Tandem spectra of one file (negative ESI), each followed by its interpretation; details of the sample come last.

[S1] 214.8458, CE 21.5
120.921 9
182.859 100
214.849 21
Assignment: Likely inorganic or metal-containing ion. This scan alone may not settle the call. (p = 0.78) The spectrum may be mixed. Elutes at 34.7 min.

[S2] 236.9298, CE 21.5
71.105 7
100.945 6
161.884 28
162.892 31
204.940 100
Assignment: Likely inorganic or metal-containing ion. (p = 0.80). Elutes at 34.7 min.

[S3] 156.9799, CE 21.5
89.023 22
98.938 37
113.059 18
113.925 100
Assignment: Likely inorganic or metal-containing ion. (p = 0.80). Elutes at 34.7 min.

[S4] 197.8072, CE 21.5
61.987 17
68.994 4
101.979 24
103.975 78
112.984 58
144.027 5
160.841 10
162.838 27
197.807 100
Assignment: Likely inorganic or metal-containing ion. (p = 0.80) The spectrum may be mixed. Elutes at 34.7 min.

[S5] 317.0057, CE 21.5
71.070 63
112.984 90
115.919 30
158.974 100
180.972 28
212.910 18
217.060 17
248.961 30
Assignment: Likely inorganic or metal-containing ion. (p = 0.80). Elutes at 34.7 min.

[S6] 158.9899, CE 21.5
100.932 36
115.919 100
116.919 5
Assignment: Likely inorganic or metal-containing ion. (p = 0.80) The spectrum may be mixed. Elutes at 34.7 min.

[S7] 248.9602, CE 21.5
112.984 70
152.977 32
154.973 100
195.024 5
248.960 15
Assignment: Likely inorganic or metal-containing ion. (p = 0.80). Elutes at 34.7 min.

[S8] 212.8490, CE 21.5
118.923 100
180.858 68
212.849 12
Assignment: Likely inorganic or metal-containing ion. (p = 0.80) The spectrum may be mixed. Elutes at 34.8 min.

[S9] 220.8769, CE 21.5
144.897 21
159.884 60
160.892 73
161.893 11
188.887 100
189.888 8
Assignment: Likely inorganic or metal-containing ion. (p = 0.80). Elutes at 34.8 min.

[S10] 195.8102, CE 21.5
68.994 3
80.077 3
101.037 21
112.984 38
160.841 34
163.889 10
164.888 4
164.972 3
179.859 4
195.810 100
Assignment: Likely inorganic or metal-containing ion. (p = 0.80). Elutes at 34.8 min.

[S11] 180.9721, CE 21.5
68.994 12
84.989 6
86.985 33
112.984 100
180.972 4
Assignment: Likely inorganic or metal-containing ion. (p = 0.80). Elutes at 34.8 min.

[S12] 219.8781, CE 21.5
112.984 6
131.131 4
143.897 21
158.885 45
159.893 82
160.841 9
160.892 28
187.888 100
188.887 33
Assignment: Likely inorganic or metal-containing ion. (p = 0.80). Elutes at 34.8 min.

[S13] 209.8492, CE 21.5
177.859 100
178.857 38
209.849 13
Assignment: Likely inorganic or metal-containing ion. (p = 0.80). Elutes at 34.8 min.

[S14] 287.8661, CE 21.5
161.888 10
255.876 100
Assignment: Likely inorganic or metal-containing ion. This scan alone may not settle the call. (p = 0.78). Elutes at 34.8 min.

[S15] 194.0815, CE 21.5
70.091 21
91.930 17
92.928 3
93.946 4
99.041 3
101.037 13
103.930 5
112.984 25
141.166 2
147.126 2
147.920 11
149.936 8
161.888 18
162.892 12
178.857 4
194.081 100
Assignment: Likely inorganic or metal-containing ion. This scan alone may not settle the call. (p = 0.78) The spectrum may be mixed. Elutes at 34.8 min.

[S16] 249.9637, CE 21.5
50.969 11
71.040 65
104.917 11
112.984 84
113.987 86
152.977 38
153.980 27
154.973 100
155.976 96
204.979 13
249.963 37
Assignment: Likely inorganic or metal-containing ion. (p = 0.80). Elutes at 34.8 min.

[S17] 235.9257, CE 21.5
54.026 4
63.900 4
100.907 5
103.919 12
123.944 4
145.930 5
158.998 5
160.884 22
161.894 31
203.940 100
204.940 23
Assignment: Likely inorganic or metal-containing ion. (p = 0.80) The spectrum may be mixed. Elutes at 34.8 min.

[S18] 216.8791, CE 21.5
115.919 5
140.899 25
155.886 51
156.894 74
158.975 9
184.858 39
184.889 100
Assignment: Likely inorganic or metal-containing ion. (p = 0.80). Elutes at 34.8 min.

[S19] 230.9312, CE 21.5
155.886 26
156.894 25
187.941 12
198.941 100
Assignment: Likely inorganic or metal-containing ion. (p = 0.80). Elutes at 34.8 min.

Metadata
Species: Solanum lycopersicum
MS platform: Thermo Q Exactive Plus Orbitrap
Preparation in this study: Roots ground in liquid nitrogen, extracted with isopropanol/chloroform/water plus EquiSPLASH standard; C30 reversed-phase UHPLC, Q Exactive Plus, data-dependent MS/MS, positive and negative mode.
This injection: material: roots; strain: Moneymaker; extract: isopropanol/chloroform/methanol lipid extraction; treatment: control (no waterlogging); method: C30 reversed phase, negative mode
Dataset: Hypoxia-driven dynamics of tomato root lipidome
